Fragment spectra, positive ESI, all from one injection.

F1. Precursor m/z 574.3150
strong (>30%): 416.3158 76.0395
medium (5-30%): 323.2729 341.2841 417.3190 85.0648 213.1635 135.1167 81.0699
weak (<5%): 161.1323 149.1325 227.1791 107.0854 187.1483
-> Formula candidates: C35H44NO6+ (score 0.54, explains 91%); C28H49NO9P+ (score 0.08, explains 97%). Under C35H44NO6+: peaks explained: 341.2841 C24H37O+, 323.2729 C24H35+, 213.1635 C16H21+, 161.1323 C12H17+, 135.1167 C10H15+, 85.0648 C5H9O+, 81.0699 C6H9+, 76.0395 C2H6NO2+. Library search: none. It comes off at 5.0 min.

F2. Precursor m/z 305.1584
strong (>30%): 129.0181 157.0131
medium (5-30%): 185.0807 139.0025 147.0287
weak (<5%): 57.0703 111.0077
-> Tentatively 5-butoxy-3-butoxycarbonyl-3-hydroxy-5-oxopentanoic acid, CCCCOC(=O)CC(O)(CC(=O)O)C(=O)OCCCC or a related isomer (C14H24O7, [M+H]+). Likely class: Carboxylic acids and derivatives. (p = 0.52). It comes off at 4.8 min.
Assigned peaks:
57.0703: C4H9+
111.0077: C5H3O3+
129.0181: C5H5O4+
147.0287: C5H7O5+
157.0131: C6H5O5+
185.0807: C9H13O4+
Ranked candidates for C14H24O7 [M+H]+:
5-butoxy-3-butoxycarbonyl-3-hydroxy-5-oxopentanoic acid, CCCCOC(=O)CC(O)(CC(=O)O)C(=O)OCCCC: 0.36
1,3-Dibutyl citrate, CCCCOC(=O)CC(O)(CC(=O)OCCCC)C(=O)O: 0.22
CCCCOC(=O)CC(O)(CC(=O)OCC)C(=O)OCC: 0.03
something else: 0.39

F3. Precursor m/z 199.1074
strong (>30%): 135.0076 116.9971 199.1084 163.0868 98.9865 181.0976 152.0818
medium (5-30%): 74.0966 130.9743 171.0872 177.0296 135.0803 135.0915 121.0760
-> Ion formula probably C9H15N2O3+. A better scan would help confirm this. Some main peaks are unassigned, so the spectrum may be mixed. It comes off at 5.1 min.

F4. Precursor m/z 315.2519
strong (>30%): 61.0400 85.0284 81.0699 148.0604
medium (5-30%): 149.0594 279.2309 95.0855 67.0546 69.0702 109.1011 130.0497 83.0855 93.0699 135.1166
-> C18H35O4+; most likely C18H34O4 as [M+H]+. No structure assigned. (p = 0.79). It comes off at 4.8 min.
Assigned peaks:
67.0546: C5H7+
69.0702: C5H9+
81.0699: C6H9+
83.0855: C6H11+
85.0284: C4H5O2+
93.0699: C7H9+
95.0855: C7H11+
109.1011: C8H13+
135.1166: C10H15+
279.2309: C18H31O2+ (loss of 2 H2O)

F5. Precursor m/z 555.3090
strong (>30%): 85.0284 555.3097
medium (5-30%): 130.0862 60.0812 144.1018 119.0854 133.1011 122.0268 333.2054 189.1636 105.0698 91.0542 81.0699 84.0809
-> Formula candidates: C28H47N2O7S+ (score 0.59, explains 97%). Under C28H47N2O7S+: fragments: 333.2054 C20H29O4+, 189.1636 C14H21+, 144.1018 C7H14NO2+, 133.1011 C10H13+, 130.0862 C6H12NO2+, 122.0268 C3H8NO2S+, 119.0854 C9H11+, 105.0698 C8H9+, 91.0542 C7H7+, 85.0284 C4H5O2+, 84.0809 C5H10N+, 81.0699 C6H9+, 60.0812 C3H10N+. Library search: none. It comes off at 5.0 min.

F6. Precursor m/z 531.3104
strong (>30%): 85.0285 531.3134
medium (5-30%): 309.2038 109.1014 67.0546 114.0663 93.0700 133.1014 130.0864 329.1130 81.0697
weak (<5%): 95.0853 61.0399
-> Low-mass fragments fit 133.1014 C10H13+, 130.0864 C6H12NO2+, 109.1014 C8H13+, 93.0700 C7H9+, 85.0285 C4H5O2+, 81.0697 C6H9+, 67.0546 C5H7+. Formula: undetermined. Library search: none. It comes off at 5.0 min.

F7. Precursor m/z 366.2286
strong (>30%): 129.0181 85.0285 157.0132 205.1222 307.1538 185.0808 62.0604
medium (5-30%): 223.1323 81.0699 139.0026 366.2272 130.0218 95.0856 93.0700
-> C20H32NO5+; most likely C20H31NO5 as [M+H]+. No structure assigned. (p = 0.71). It comes off at 4.8 min.
Assigned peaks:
62.0604: C2H8NO+
81.0699: C6H9+
85.0285: C4H5O2+
93.0700: C7H9+
95.0856: C7H11+
129.0181: C5H5O4+
157.0132: C6H5O5+
185.0808: C9H13O4+
205.1222: C13H17O2+
223.1323: C13H19O3+
307.1538: C17H23O5+ (loss of C3H9N)
366.2272: precursor

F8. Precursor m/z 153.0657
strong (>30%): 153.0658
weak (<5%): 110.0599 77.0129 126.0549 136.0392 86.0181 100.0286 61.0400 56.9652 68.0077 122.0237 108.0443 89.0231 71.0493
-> [M+H]+ of C7H8N2O2, probably N1-Methyl-2-pyridone-5-carboxamide, Cn1cc(C(N)=O)ccc1=O. (p = 0.86). It comes off at 4.9 min.
Assigned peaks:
71.0493: C4H7O+ (loss of C3H2N2O)
77.0129: C4HN2+ (loss of C3H8O2)
108.0443: C6H6NO+ (loss of CH3NO)
110.0599: C6H8NO+ (loss of HNCO)
122.0237: C6H4NO2+ (loss of CH5N)
126.0549: C6H8NO2+ (loss of HCN)
136.0392: C7H6NO2+ (loss of NH3)
153.0658: precursor
Ranked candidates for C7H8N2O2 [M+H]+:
N1-Methyl-2-pyridone-5-carboxamide, Cn1cc(C(N)=O)ccc1=O: 0.86
something else: 0.14

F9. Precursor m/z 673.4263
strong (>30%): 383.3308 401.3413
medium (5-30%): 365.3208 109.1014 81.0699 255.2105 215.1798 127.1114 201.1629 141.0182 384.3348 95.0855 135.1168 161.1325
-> Low-mass fragments fit 161.1325 C12H17+, 141.0182 C6H5O4+, 135.1168 C10H15+, 127.1114 C8H15O+, 109.1014 C8H13+, 95.0855 C7H11+, 81.0699 C6H9+. Formula candidates: C37H62NaO9+ (score 0.20, explains 100%). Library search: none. It comes off at 5.0 min.

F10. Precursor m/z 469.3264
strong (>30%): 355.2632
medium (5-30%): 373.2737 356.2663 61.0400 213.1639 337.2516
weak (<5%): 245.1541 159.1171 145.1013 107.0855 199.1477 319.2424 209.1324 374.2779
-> C25H45N2O6+; most likely C25H41NO6 as [M+NH4]+. No structure assigned. (p = 0.85). It comes off at 4.9 min.
Assigned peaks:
107.0855: C8H11+
145.1013: C11H13+
159.1171: C12H15+
199.1477: C15H19+
213.1639: C16H21+
245.1541: C16H21O2+
319.2424: C24H31+
337.2516: C24H33O+
355.2632: C24H35O2+
373.2737: C24H37O3+ (loss of CH8N2O3)
Ranked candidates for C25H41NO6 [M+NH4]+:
CC(CCC(=O)O)C1CCC2C3C(O)CC4CC(OC(N)=O)CCC4(C)C3CC(O)C12C (in silico): 0.22
something else: 0.78

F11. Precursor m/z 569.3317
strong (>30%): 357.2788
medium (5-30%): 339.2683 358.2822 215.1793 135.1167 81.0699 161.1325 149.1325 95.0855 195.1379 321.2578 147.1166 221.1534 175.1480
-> [M+H]+ of C30H48O10; probably CC(CCC(=O)O)C1CCC2C3C(O)CC4CC(OC5OC(C(=O)O)C(O)C(O)C5O)CCC4(C)C3CCC12C or a near isomer. Likely class: Steroids and steroid derivatives. (p = 0.86). It comes off at 5.0 min.
Assigned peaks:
81.0699: C6H9+
95.0855: C7H11+
135.1167: C10H15+
147.1166: C11H15+
149.1325: C11H17+
161.1325: C12H17+
175.1480: C13H19+
195.1379: C12H19O2+
215.1793: C16H23+
221.1534: C14H21O2+
339.2683: C24H35O+
357.2788: C24H37O2+

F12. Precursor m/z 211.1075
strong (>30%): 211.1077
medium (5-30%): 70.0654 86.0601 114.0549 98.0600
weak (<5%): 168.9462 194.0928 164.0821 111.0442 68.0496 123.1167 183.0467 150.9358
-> Tentatively Cyclic-Pro-hyp, O=C1C2CC(O)CN2C(=O)C2CCCN12 or a related isomer (C10H14N2O3, [M+H]+). Likely class: Carboxylic acids and derivatives. (p = 0.61). It comes off at 5.0 min.
Assigned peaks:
68.0496: C4H6N+
70.0654: C4H8N+
86.0601: C4H8NO+
98.0600: C5H8NO+
111.0442: C6H7O2+
114.0549: C5H8NO2+ (loss of C5H7NO)
211.1077: precursor
Ranked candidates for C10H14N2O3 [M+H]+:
Cyclic-Pro-hyp, O=C1C2CC(O)CN2C(=O)C2CCCN12: 0.61
something else: 0.39

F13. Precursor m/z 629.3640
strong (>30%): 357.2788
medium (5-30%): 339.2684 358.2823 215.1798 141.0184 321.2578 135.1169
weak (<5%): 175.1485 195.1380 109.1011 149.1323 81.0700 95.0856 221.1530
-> Low-mass fragments fit 141.0184 C6H5O4+, 135.1169 C10H15+. Formula candidates: C31H53N2O11+ (score 0.27, explains 100%). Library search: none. It comes off at 5.0 min.

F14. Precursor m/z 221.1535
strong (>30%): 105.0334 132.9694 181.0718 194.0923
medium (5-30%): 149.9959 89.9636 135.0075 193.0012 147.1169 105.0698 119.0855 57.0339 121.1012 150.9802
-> Ion formula probably C14H21O2+. Some main peaks are unassigned, so the spectrum may be mixed. It comes off at 4.9 min.

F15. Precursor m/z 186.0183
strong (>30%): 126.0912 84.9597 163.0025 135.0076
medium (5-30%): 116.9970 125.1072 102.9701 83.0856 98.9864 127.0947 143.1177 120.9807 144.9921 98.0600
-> Formula: undetermined. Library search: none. It comes off at 4.9 min.

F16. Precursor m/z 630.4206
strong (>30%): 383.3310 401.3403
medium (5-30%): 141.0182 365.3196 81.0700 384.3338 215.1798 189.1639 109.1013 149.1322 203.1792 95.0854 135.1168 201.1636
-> C33H60NO10+; most likely C33H56O10 as [M+NH4]+. No structure assigned. Likely class: Steroids and steroid derivatives. (p = 0.97). It comes off at 5.1 min.
Assigned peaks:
81.0700: C6H9+
95.0854: C7H11+
109.1013: C8H13+
135.1168: C10H15+
141.0182: C6H5O4+
149.1322: C11H17+
189.1639: C14H21+
201.1636: C15H21+
203.1792: C15H23+
215.1798: C16H23+
401.3403: C27H45O2+

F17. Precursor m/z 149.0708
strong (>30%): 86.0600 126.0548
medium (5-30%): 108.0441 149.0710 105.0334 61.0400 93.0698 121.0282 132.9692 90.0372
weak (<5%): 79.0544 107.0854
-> Ion formula probably C8H9N2O+. It comes off at 4.9 min.

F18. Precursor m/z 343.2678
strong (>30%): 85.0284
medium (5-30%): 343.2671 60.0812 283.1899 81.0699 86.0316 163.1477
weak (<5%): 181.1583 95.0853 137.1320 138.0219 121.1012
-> Low-mass fragments fit 85.0284 C4H5O2+, 81.0699 C6H9+, 60.0812 C3H10N+. Commonly read as 85.0284 (the acylcarnitine marker), though other structures fit. Formula: undetermined. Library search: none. It comes off at 4.9 min.

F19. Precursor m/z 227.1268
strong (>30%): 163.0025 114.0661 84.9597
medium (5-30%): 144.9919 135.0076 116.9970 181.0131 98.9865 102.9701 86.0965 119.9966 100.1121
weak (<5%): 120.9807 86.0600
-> Ion formula probably C12H19O4+. The call may need more than this one scan. Some main peaks are unassigned, so the spectrum may be mixed. It comes off at 4.9 min.

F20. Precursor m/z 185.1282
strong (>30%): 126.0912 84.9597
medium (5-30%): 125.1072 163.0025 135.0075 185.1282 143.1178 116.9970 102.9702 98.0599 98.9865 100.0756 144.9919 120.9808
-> C9H17N2O2+; most likely C9H16N2O2 as [M+H]+. No structure assigned. (p = 0.76). It comes off at 4.9 min.
Assigned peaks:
98.0599: C5H8NO+ (loss of C4H9NO)
100.0756: C5H10NO+ (loss of C4H7NO)
125.1072: C7H13N2+ (loss of C2H4O2)
126.0912: C7H12NO+ (loss of C2H5NO)
143.1178: C7H15N2O+ (loss of C2H2O)
185.1282: precursor
Ranked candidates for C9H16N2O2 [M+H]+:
N-[3-(2-oxopyrrolidin-1-yl)propyl]acetamide, CC(=O)NCCCN1CCCC1=O: 0.46
something else: 0.54

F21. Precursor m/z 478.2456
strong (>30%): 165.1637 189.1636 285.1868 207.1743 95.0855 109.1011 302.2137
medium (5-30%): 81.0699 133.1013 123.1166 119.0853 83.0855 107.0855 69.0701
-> Precursor loses C6H8O6 to 302.2137. Low-mass fragments fit 165.1637 C12H21+, 133.1013 C10H13+, 123.1166 C9H15+, 119.0853 C9H11+, 109.1011 C8H13+, 107.0855 C8H11+, 95.0855 C7H11+, 83.0855 C6H11+, 81.0699 C6H9+, 69.0701 C5H9+. Formula candidates: C22H40NO8S+ (score 0.41, explains 100%). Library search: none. It comes off at 4.8 min.

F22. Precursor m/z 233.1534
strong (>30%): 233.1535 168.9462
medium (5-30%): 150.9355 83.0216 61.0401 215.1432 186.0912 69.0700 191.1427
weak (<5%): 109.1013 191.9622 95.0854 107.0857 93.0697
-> Composition C15H21O2+; not identified further. Some main peaks are unassigned, so the spectrum may be mixed. It comes off at 5.0 min.

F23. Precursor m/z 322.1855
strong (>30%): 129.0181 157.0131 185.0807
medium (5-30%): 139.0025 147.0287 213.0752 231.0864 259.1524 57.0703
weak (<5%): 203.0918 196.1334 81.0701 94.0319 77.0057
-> Tentatively 1,3-Dibutyl citrate, CCCCOC(=O)CC(O)(CC(=O)OCCCC)C(=O)O or a related isomer (C14H24O7, [M+NH4]+). Likely class: Carboxylic acids and derivatives. (p = 0.50). It comes off at 4.8 min.
Assigned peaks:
57.0703: C4H9+
129.0181: C5H5O4+
147.0287: C5H7O5+
157.0131: C6H5O5+
203.0918: C9H15O5+
Ranked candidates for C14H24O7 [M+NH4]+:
1,3-Dibutyl citrate, CCCCOC(=O)CC(O)(CC(=O)OCCCC)C(=O)O: 0.28
5-butoxy-3-butoxycarbonyl-3-hydroxy-5-oxopentanoic acid, CCCCOC(=O)CC(O)(CC(=O)O)C(=O)OCCCC: 0.09
something else: 0.63

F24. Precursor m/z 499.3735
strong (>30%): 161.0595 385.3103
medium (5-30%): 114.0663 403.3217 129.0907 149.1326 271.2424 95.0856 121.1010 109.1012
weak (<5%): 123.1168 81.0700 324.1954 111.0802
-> Low-mass fragments fit 149.1326 C11H17+, 129.0907 C7H13O2+, 121.1010 C9H13+, 109.1012 C8H13+, 95.0856 C7H11+. Formula: undetermined. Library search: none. It comes off at 4.8 min.

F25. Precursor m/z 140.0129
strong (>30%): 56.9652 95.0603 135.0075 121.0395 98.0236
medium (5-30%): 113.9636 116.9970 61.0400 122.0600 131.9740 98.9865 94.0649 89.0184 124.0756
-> Formula: undetermined. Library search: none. It comes off at 4.9 min.

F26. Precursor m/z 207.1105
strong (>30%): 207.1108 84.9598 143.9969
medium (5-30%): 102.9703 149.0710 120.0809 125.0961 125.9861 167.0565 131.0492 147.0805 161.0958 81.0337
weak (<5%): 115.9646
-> Low-mass fragments fit 125.0961 C8H13O+, 81.0337 C5H5O+. Formula: undetermined. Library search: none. It comes off at 5.1 min.

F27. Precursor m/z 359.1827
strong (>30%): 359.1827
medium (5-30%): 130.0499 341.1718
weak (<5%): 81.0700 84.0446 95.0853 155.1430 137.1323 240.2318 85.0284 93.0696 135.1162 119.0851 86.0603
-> C19H28NaO5+; most likely C19H28O5 as [M+Na]+. No structure assigned. (p = 0.75). It comes off at 4.9 min.
Assigned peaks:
81.0700: C6H9+
85.0284: C4H5O2+
93.0696: C7H9+
95.0853: C7H11+
119.0851: C9H11+
135.1162: C10H15+
137.1323: C10H17+
155.1430: C10H19O+
341.1718: C19H26NaO4+ (loss of H2O)
359.1827: precursor

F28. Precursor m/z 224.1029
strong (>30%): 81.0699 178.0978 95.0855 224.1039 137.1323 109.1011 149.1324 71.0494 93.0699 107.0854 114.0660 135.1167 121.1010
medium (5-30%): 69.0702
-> Ion formula probably C10H14N3O3+. The call may need more than this one scan. (p = 0.70). It comes off at 4.9 min.
Assigned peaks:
69.0702: C5H9+
71.0494: C4H7O+
81.0699: C6H9+
93.0699: C7H9+
95.0855: C7H11+
107.0854: C8H11+
109.1011: C8H13+
114.0660: C4H8N3O+
121.1010: C9H13+
178.0978: C9H12N3O+ (loss of CH2O2)
224.1039: precursor

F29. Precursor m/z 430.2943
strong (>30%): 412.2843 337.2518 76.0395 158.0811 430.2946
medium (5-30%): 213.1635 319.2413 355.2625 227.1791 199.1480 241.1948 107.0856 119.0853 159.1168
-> Tentatively glycohyocholic acid, CC(CCC(=O)NCC(=O)O)C1CCC2C3C(O)C(O)C4CC(O)CCC4(C)C3CCC12C (C26H43NO6, [M+H-2H2O]+). Likely class: Steroids and steroid derivatives. (p = 0.62). It comes off at 4.9 min.
Assigned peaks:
76.0395: C2H6NO2+
107.0856: C8H11+
119.0853: C9H11+
158.0811: C7H12NO3+
159.1168: C12H15+
199.1480: C15H19+
213.1635: C16H21+
227.1791: C17H23+
241.1948: C18H25+
319.2413: C24H31+
337.2518: C24H33O+ (loss of C2H7NO3)
355.2625: C24H35O2+ (loss of C2H5NO2)
412.2843: C26H38NO3+ (loss of H2O)
430.2946: precursor
Ranked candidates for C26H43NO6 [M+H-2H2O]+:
glycohyocholic acid, CC(CCC(=O)NCC(=O)O)C1CCC2C3C(O)C(O)C4CC(O)CCC4(C)C3CCC12C: 0.62
something else: 0.38

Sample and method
Organism or sample type: Homo sapiens
Acquired on: Q Exactive
Study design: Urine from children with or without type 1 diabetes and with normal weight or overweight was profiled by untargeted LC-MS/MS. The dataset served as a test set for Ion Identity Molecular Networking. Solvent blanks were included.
Material: urine
Method: C18 RP-UHPLC, positive mode, Q Exactive
Clinical group: no diabetes, overweight
Data set: IIN - Seed Urine Data
